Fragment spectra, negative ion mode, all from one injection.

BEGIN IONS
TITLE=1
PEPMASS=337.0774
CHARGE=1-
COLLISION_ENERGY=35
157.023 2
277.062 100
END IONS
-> Tentative composition C12H17O11-. Much of the strong signal is not assigned to this ion. Elutes at 842 s.

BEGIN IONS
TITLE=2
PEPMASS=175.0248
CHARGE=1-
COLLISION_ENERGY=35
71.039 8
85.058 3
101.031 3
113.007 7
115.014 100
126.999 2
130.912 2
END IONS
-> Tentative composition C6H7O6-. This scan alone may not settle the call. Much of the strong signal is not assigned to this ion. Elutes at 842 s.

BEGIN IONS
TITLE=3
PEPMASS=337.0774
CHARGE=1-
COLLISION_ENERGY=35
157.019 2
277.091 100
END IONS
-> Tentative composition C12H17O11-. This scan alone may not settle the call. Elutes at 843 s.

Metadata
Listed for the study as a whole: Petroselinum crispum, blank sample
Acquired on: LTQ-FT (Thermo Fisher Scientific)
Sample metadata: cultivar: Paramount; tissue: shoot; treatment: greenhouse grown, 15N labeled
Study: LC-MS analysis of parsley
